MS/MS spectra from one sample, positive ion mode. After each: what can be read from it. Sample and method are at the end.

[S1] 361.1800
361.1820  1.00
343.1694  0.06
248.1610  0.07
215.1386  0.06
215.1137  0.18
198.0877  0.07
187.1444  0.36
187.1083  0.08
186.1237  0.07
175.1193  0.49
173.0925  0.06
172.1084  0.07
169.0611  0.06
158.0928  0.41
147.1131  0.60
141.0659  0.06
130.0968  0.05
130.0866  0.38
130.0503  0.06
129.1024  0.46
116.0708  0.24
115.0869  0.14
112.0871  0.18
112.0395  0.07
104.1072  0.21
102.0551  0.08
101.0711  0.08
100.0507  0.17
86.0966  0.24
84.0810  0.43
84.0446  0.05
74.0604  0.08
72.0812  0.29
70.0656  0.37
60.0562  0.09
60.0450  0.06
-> Small ions: 173.0925 C7H13N2O3+, 169.0611 C7H9N2O3+, 147.1131 C6H15N2O2+, 141.0659 C6H9N2O2+, 130.0968 C5H12N3O+, 130.0866 C6H12NO2+, 130.0503 C5H8NO3+, 129.1024 C6H13N2O+, 116.0708 C5H10NO2+, 115.0869 C5H11N2O+, 112.0871 C5H10N3+, 112.0395 C5H6NO2+, 104.1072 C5H14NO+, 102.0551 C4H8NO2+, 101.0711 C4H9N2O+, 86.0966 C5H12N+, 84.0810 C5H10N+, 84.0446 C4H6NO+, 74.0604 C3H8NO+, 72.0812 C4H10N+, 70.0656 C4H8N+, 60.0450 C2H6NO+. Possible markers: 104.1072 (choline), 86.0966 (leucine or isoleucine immonium), 84.0810 (lysine or pipecolate immonium). Observed at 0.2 min.

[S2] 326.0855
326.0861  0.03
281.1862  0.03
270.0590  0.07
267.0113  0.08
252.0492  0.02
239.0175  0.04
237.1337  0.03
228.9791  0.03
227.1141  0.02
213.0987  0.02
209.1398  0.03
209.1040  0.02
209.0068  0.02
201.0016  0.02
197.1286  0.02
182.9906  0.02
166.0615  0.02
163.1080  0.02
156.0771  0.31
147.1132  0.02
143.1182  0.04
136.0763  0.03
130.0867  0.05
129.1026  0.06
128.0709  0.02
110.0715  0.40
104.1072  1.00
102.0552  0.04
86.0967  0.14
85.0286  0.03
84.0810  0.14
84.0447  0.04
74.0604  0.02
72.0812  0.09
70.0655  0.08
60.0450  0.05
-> Small ions: 130.0867 C6H12NO2+, 104.1072 C5H14NO+, 86.0967 C5H12N+, 84.0810 C5H10N+, 72.0812 C4H10N+, 70.0655 C4H8N+. Possible markers: 104.1072 (choline). Observed at 0.3 min.

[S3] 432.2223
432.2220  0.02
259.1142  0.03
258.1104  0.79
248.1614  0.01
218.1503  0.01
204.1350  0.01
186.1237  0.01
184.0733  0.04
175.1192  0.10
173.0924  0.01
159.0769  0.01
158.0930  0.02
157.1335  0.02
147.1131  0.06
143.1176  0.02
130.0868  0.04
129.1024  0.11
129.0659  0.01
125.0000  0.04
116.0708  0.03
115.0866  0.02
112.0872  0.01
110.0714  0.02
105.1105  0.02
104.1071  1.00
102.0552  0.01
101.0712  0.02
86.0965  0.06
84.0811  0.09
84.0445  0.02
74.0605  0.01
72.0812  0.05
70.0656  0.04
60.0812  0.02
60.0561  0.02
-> Small ions: 147.1131 C6H15N2O2+, 104.1071 C5H14NO+, 86.0965 C5H12N+, 84.0811 C5H10N+, 72.0812 C4H10N+. Possible markers: 104.1071 (choline). Observed at 0.3 min.

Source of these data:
Organism: Mus musculus
MS platform: Q Exactive
Study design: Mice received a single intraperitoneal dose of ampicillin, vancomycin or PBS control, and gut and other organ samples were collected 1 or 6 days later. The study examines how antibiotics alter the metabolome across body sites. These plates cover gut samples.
Extract: methanol-water (1:1)
Method: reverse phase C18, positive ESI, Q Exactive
Dataset: ABX 3D Mouse Plates 1-16
Keywords: 3DMouse
Repository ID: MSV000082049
